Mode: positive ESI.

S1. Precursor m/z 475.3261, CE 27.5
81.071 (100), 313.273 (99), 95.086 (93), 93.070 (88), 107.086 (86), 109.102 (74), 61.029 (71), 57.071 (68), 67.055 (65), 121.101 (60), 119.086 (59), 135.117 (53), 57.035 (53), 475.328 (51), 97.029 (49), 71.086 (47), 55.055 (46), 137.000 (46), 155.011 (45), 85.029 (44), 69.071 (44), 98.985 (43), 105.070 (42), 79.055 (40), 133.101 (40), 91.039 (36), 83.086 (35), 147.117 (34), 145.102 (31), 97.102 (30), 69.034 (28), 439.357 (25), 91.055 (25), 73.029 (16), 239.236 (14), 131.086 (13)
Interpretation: Ion formula probably C25H47O8+. (p = 0.76).
Assigned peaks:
  475.328 C25H47O8+ (precursor)
  313.273 C19H37O3+
  239.236 C16H31O+
  147.117 C11H15+
  145.102 C11H13+
  135.117 C10H15+
  133.101 C10H13+
  131.086 C10H11+
  121.101 C9H13+
  119.086 C9H11+
  109.102 C8H13+
  107.086 C8H11+
  105.070 C8H9+
  97.102 C7H13+
  97.029 C5H5O2+
  95.086 C7H11+
  93.070 C7H9+
  91.055 C7H7+
  91.039 C3H7O3+
  85.029 C4H5O2+
  83.086 C6H11+
  81.071 C6H9+
  79.055 C6H7+
  73.029 C3H5O2+
  71.086 C5H11+
  69.071 C5H9+
  69.034 C4H5O+
  67.055 C5H7+
  61.029 C2H5O2+
  57.071 C4H9+
  57.035 C3H5O+
  55.055 C4H7+

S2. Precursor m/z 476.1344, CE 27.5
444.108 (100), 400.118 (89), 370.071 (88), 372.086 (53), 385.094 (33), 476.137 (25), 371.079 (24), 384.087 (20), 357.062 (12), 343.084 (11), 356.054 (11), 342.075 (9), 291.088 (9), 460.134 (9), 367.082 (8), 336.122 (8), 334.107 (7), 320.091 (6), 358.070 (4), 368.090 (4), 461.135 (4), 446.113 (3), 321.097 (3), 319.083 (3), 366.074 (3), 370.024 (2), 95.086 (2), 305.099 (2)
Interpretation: Neutral losses: CH4O to 444.108. Candidate ion formulas, none certain: C26H22NO8+ (94% of fragment height). Under C26H22NO8+: assigned ions: 444.108 C25H18NO7+, 400.118 C24H18NO5+, 384.087 C23H14NO5+, 372.086 C22H14NO5+, 370.071 C22H12NO5+, 367.082 C20H15O7+, 357.062 C18H13O8+, 342.075 C21H12NO4+, 336.122 C20H18NO4+, 334.107 C20H16NO4+, 320.091 C19H14NO4+.

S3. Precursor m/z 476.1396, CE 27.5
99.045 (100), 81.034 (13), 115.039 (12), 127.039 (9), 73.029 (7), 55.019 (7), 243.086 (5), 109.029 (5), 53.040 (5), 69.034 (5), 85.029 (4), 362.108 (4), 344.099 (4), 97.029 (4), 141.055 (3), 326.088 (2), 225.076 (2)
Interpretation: Ion formula probably C19H26NO13+. (p = 0.79).
Assigned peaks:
  362.108 C14H20NO10+
  243.086 C11H15O6+
  127.039 C6H7O3+
  115.039 C5H7O3+
  109.029 C6H5O2+
  99.045 C5H7O2+
  85.029 C4H5O2+
  81.034 C5H5O+
  73.029 C3H5O2+
  69.034 C4H5O+
  55.019 C3H3O+
  53.040 C4H5+

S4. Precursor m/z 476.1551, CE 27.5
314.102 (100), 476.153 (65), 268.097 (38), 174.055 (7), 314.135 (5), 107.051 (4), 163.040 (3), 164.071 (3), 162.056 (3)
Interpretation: Ion formula probably C23H26NO10+. (p = 0.68).
Assigned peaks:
  476.153 C23H26NO10+ (precursor)
  314.102 C17H16NO5+
  268.097 C16H14NO3+
  174.055 C10H8NO2+

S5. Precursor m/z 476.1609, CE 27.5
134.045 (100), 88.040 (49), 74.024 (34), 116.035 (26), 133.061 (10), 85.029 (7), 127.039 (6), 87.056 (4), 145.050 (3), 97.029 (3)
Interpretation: Fragments with one fitting formula: 127.039 C6H7O3+, 116.035 C4H6NO3+, 88.040 C3H6NO2+, 85.029 C4H5O2+.

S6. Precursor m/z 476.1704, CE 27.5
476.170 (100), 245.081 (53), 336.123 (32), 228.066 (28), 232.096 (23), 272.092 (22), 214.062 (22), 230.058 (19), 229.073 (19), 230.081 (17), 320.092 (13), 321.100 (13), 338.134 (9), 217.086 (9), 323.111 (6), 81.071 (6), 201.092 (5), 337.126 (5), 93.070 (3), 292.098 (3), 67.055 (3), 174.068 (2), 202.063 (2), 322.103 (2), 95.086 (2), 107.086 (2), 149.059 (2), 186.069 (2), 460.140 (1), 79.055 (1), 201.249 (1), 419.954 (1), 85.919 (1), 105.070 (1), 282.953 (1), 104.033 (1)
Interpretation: Ion formula probably C27H26NO7+. (p = 0.58).
Assigned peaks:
  476.170 C27H26NO7+ (precursor)
  336.123 C20H18NO4+
  321.100 C19H15NO4+•
  320.092 C19H14NO4+
  292.098 C18H14NO3+
  272.092 C15H14NO4+
  245.081 C14H13O4+
  232.096 C13H14NO3+
  230.081 C13H12NO3+
  230.058 C13H10O4+•
  229.073 C13H11NO3+•
  228.066 C13H10NO3+
  217.086 C13H13O3+
  214.062 C13H10O3+•
  201.092 C13H13O2+
  93.070 C7H9+
  81.071 C6H9+
  67.055 C5H7+

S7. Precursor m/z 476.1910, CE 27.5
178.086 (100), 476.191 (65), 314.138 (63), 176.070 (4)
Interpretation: Tentatively COc1cc2c(cc1O)CCN1Cc3cc(O)c(OC4OC(CO)C(O)C(O)C4O)cc3CC21 or a related isomer (C24H29NO9, [M+H]+). (p = 0.52).
Assigned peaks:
  476.191 C24H30NO9+ (precursor)
  314.138 C18H20NO4+
  178.086 C10H12NO2+
  176.070 C10H10NO2+

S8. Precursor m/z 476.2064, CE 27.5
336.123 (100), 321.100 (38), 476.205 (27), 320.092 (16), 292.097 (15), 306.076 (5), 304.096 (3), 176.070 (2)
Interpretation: Candidate ion formulas, none certain: C28H30NO6+ (93% of fragment height); C20H34N3O8S+ (97% of fragment height). The first would be C28H29NO6 as [M+H]+. Under C28H30NO6+: fragments: 336.123 C20H18NO4+, 320.092 C19H14NO4+, 306.076 C18H12NO4+, 292.097 C18H14NO3+.

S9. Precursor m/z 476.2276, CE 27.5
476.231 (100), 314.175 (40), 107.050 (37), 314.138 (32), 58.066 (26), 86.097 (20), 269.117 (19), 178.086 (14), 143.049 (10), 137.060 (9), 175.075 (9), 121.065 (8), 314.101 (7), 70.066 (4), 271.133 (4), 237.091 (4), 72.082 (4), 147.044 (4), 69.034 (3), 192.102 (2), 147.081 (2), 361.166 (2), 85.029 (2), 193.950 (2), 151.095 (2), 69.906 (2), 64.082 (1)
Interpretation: Neutral losses: C6H10O5 to 314.175. Candidate ion formulas, none certain: C25H34NO8+ (83% of fragment height). Under C25H34NO8+: peaks explained: 361.166 C20H25O6+, 314.175 C19H24NO3+, 314.138 C18H20NO4+, 271.133 C17H19O3+, 269.117 C17H17O3+, 237.091 C16H13O2+, 192.102 C11H14NO2+, 178.086 C10H12NO2+, 175.075 C11H11O2+, 147.081 C10H11O+, 147.044 C9H7O2+, 143.049 C10H7O+, 137.060 C8H9O2+, 121.065 C8H9O+, 107.050 C7H7O+, 85.029 C4H5O2+, 69.034 C4H5O+.

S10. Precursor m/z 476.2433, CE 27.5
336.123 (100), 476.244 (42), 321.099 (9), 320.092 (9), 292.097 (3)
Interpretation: Ion formula probably C29H34NO5+. (p = 0.73).
Assigned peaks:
  476.244 C29H34NO5+ (precursor)
  336.123 C20H18NO4+
  320.092 C19H14NO4+

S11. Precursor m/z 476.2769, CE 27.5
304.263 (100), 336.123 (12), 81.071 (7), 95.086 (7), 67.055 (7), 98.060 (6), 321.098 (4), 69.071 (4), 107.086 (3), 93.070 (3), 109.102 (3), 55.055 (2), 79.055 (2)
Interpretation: Tentatively GP-NAE 18:3, CCC=CCC=CCC=CCCCCCCCC(=O)NCCOP(=O)(O)OCC(O)CO or a related isomer (C23H42NO7P, [M+H]+). (p = 0.70).
Candidates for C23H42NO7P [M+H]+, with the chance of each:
  0.70 GP-NAE 18:3, CCC=CCC=CCC=CCCCCCCCC(=O)NCCOP(=O)(O)OCC(O)CO
  0.30 not listed
Assigned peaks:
  304.263 C20H34NO+
  98.060 C5H8NO+
  95.086 C7H11+
  81.071 C6H9+
  67.055 C5H7+

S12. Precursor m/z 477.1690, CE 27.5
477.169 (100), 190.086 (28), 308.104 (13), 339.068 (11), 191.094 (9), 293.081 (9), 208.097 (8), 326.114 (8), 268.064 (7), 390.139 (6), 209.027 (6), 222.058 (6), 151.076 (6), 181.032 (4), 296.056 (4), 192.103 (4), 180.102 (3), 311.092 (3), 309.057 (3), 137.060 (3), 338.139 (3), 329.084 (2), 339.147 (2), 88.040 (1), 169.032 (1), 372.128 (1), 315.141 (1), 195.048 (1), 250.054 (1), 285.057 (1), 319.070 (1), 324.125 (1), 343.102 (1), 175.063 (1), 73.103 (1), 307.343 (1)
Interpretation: Likely calcium adduct ion: CaC17H33N4O7S+. (p = 0.57).

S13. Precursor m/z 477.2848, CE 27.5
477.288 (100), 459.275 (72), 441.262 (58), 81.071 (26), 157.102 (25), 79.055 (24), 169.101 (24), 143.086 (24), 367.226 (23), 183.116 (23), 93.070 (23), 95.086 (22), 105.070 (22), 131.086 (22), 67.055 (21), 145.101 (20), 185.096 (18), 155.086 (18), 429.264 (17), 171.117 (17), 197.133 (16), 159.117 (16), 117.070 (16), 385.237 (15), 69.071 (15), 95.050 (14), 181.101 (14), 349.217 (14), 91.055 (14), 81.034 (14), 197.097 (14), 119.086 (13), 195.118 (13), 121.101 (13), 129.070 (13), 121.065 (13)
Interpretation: Neutral losses: H2O to 459.275. Fragments with one fitting formula: 171.117 C13H15+, 169.101 C13H13+, 159.117 C12H15+, 157.102 C12H13+, 155.086 C12H11+, 145.101 C11H13+, 143.086 C11H11+, 131.086 C10H11+, 129.070 C10H9+, 121.101 C9H13+, 119.086 C9H11+, 117.070 C9H9+, 105.070 C8H9+, 95.086 C7H11+, 95.050 C6H7O+, 93.070 C7H9+, 91.055 C7H7+, 81.034 C5H5O+.

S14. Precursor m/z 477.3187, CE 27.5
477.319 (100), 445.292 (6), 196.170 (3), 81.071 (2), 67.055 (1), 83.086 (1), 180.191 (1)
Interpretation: Ion formula probably C26H46NaO6+. (p = 0.54).
Assigned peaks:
  477.319 C26H46NaO6+ (precursor)
  445.292 C25H42NaO5+
  83.086 C6H11+
  81.071 C6H9+
  67.055 C5H7+

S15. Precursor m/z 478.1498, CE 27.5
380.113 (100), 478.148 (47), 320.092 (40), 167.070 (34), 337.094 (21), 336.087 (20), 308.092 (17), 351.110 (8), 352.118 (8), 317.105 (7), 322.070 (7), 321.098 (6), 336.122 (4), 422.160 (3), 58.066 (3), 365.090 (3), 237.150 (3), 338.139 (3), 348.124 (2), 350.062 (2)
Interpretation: Candidate ion formulas, none certain: C26H24NO8+ (93% of fragment height). Under C26H24NO8+: fragments: 380.113 C21H18NO6+, 352.118 C20H18NO5+, 336.087 C19H14NO5+, 322.070 C18H12NO5+, 320.092 C19H14NO4+, 308.092 C18H14NO4+, 167.070 C9H11O3+.

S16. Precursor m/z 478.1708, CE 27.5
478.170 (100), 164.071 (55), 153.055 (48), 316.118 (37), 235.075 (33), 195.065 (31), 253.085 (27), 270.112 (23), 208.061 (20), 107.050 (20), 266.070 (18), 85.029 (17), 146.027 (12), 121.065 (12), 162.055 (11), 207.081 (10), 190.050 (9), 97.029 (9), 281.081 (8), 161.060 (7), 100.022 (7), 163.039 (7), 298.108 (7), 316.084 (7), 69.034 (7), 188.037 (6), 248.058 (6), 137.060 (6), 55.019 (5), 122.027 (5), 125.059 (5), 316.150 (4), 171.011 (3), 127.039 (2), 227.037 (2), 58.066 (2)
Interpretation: Ion formula probably C23H28NO10+. (p = 0.84).
Candidates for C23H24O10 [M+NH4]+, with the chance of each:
  0.15 Specioside A, O=C1C=C(c2ccc(O)cc2)C(OC2OC(CO)C(O)C(O)C2O)Cc2ccc(O)cc2O1
  0.06 O=C1C=C(c2ccc(O)cc2OC2OC(CO)C(O)C(O)C2O)C(Cc2ccc(O)cc2)O1
  0.79 not listed
Assigned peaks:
  478.170 C23H28NO10+ (precursor)
  316.118 C17H18NO5+
  298.108 C17H16NO4+
  281.081 C17H13O4+
  270.112 C16H16NO3+
  253.085 C16H13O3+
  235.075 C16H11O2+
  208.061 C10H10NO4+
  207.081 C15H11O+
  195.065 C10H11O4+
  190.050 C10H8NO3+
  164.071 C9H10NO2+
  163.039 C9H7O3+
  162.055 C9H8NO2+
  161.060 C10H9O2+
  153.055 C8H9O3+
  137.060 C8H9O2+
  127.039 C6H7O3+
  125.059 C7H9O2+
  121.065 C8H9O+
  107.050 C7H7O+
  97.029 C5H5O2+
  85.029 C4H5O2+
  69.034 C4H5O+
  58.066 C3H8N+
  55.019 C3H3O+

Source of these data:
Study organism: Coptis chinensis
Acquired on: Q Exactive
Data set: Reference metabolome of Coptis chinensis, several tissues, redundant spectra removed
